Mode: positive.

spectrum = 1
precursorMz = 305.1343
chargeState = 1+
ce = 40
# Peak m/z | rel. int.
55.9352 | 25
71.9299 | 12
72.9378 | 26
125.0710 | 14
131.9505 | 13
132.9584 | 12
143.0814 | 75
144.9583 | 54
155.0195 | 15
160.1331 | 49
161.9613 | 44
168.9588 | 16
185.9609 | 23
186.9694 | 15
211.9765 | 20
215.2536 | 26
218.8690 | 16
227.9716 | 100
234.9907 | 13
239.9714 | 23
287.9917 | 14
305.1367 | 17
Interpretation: Neutral losses: C6H10O5 to 143.0814. By mass alone: 143.0814 C6H11N2O2+. The spectrum may be mixed. Eluted at 1.8 min.

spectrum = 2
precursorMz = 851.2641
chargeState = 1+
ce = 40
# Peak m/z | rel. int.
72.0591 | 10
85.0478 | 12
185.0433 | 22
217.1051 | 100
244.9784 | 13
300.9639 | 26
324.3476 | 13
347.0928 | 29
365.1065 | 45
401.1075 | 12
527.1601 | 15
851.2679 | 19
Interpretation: Tentative composition C30H52NaO26+. Eluted at 1.8 min.
Annotated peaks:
  185.0433 C6H10NaO5+
  217.1051 C8H18NaO5+
  244.9784 C4H5O12+
  347.0928 C21H15O5+
  365.1065 C12H22NaO11+
  527.1601 C18H32NaO16+
  851.2679 precursor
Chance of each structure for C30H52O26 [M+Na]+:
  1F-Fructofuranosylnystose, OCC1OC(OC2(COC3(COC4(COC5(CO)OC(CO)C(O)C5O)OC(CO)C(O)C4O)OC(CO)C(O)C3O)OC(CO)C(O)C2O)C(O)C(O)C1O 0.30
  OCC1OC(OCC2OC(OCC3OC(O)C(O)C(OC4OC(CO)C(O)C(O)C4O)C3O)C(O)C(OC3OC(CO)C(O)C(O)C3O)C2O)C(O)C(O)C1O 0.04
  not listed 0.66

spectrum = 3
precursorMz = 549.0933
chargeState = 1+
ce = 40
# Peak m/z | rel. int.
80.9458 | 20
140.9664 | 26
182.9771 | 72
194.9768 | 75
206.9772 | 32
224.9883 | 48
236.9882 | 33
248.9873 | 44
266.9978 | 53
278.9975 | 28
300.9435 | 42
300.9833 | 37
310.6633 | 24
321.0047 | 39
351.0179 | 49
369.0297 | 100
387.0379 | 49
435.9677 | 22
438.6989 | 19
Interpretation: Neutral losses: C6H12O6 to 369.0297, C12H20O10 to 224.9883. Tentative formulas, best first: C16H22N4NaO16+ (85% of fragment height). Eluted at 1.8 min.

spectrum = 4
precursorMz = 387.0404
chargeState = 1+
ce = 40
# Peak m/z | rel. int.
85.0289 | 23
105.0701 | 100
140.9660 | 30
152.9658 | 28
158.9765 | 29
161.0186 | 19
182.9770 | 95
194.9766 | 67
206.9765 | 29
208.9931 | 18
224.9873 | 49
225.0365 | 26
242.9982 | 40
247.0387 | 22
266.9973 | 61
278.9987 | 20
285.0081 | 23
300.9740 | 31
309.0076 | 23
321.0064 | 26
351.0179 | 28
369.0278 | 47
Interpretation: Neutral losses: C6H10O5 to 224.9873, C6H12O6 to 206.9765. By mass alone: 105.0701 C8H9+, 85.0289 C4H5O2+. Eluted at 1.8 min.

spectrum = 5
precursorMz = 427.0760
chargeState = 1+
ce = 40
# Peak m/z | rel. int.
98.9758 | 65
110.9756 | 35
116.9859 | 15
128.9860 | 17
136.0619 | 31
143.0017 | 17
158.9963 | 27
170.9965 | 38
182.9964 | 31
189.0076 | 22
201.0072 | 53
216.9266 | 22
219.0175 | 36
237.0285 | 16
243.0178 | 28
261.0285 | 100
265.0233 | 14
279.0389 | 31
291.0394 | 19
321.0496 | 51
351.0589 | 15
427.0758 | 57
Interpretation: Neutral losses: C6H10O5 to 265.0233. Eluted at 1.8 min.

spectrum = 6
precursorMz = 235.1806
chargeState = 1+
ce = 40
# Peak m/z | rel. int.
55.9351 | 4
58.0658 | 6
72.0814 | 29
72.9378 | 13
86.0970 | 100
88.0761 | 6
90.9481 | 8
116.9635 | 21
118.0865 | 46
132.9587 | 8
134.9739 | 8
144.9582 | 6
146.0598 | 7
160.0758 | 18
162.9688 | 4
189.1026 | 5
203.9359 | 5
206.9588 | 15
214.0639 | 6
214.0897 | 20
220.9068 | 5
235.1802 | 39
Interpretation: C14H23N2O+; most likely C14H22N2O as [M+H]+. No structure assigned. The spectrum may be mixed. Eluted at 1.8 min.

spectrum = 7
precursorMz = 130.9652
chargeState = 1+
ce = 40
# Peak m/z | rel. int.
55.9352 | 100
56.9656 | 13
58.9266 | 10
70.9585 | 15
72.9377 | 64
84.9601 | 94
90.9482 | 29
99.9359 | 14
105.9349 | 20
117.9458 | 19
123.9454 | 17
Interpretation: Reads as inorganic or metal-containing ion. The spectrum may be mixed. Eluted at 1.8 min.

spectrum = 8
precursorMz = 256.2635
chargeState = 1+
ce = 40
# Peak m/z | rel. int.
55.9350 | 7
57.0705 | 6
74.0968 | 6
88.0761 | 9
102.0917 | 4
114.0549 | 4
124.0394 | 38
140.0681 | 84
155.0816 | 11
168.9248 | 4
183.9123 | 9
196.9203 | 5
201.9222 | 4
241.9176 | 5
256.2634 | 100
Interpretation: By mass alone: 102.0917 C5H12NO+, 88.0761 C4H10NO+, 74.0968 C4H12N+, 57.0705 C4H9+. Eluted at 1.8 min.

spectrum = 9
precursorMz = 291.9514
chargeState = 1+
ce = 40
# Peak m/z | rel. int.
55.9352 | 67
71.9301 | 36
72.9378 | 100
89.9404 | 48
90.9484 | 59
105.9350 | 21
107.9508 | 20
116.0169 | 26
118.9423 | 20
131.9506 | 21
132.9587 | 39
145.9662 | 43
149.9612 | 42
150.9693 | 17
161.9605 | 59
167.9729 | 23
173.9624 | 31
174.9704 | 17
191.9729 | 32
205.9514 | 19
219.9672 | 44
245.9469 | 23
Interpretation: Reads as inorganic or metal-containing ion. Eluted at 1.8 min.

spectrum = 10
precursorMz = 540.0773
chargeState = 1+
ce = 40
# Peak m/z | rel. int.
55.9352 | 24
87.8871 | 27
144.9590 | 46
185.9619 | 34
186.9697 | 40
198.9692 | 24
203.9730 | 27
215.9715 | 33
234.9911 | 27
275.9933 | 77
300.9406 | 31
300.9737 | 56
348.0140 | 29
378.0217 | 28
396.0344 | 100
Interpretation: Reads as inorganic or metal-containing ion. Eluted at 1.8 min.

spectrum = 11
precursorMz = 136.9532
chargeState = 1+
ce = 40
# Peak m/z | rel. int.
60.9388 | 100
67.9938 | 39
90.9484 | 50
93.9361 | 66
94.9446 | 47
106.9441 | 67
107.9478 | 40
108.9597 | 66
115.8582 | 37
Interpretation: Reads as inorganic or metal-containing ion. The spectrum may be mixed. Eluted at 1.8 min.

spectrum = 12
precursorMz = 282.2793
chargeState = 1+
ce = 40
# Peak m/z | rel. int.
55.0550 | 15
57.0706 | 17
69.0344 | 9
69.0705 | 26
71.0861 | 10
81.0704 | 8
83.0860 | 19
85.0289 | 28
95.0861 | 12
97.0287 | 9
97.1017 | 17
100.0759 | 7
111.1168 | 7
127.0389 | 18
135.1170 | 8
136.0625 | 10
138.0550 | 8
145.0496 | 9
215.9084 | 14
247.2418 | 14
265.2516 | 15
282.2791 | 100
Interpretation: Neutral losses: H2O + NH3 to 247.2418. By mass alone: 111.1168 C8H15+, 100.0759 C5H10NO+, 97.1017 C7H13+, 95.0861 C7H11+, 83.0860 C6H11+, 81.0704 C6H9+, 71.0861 C5H11+, 69.0705 C5H9+, 69.0344 C4H5O+, 57.0706 C4H9+, 55.0550 C4H7+. Eluted at 1.8 min.

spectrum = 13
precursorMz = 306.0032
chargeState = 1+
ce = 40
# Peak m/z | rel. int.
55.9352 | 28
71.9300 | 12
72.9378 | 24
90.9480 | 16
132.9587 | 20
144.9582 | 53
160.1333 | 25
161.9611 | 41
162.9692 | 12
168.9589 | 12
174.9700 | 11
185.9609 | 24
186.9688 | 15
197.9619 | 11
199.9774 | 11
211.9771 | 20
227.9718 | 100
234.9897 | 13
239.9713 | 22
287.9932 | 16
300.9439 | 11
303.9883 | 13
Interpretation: Reads as inorganic or metal-containing ion. Eluted at 1.8 min.

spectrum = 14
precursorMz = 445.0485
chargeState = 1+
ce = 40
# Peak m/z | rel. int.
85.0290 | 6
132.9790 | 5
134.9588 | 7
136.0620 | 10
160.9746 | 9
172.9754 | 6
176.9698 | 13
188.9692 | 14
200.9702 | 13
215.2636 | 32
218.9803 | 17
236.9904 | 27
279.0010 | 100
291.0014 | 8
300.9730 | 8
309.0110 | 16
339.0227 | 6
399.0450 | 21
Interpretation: Neutral losses: CH2O2 to 399.0450. By mass alone: 136.0620 C5H6N5+, 85.0290 C4H5O2+. Eluted at 1.8 min.

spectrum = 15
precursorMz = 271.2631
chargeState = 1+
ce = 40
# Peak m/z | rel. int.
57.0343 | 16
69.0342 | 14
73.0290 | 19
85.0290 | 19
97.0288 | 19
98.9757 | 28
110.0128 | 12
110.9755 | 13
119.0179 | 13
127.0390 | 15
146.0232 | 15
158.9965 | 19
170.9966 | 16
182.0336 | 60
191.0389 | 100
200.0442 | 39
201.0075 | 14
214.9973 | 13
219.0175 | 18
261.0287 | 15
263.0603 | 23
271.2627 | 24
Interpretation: Tentative composition C17H35O2+. A better scan would help confirm this. Some main peaks are unassigned, so the spectrum may be mixed. The spectrum may be mixed. Eluted at 1.8 min.

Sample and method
Sample origin: Triticum aestivum
MS platform: Thermo Q Exactive HF-X Orbitrap
This injection: extract: 80% methanol; strain: Zhengmai 7698; method: positive polarity, C18; material: grain; sample source: wheat grains; cultivar: ZM7698
Data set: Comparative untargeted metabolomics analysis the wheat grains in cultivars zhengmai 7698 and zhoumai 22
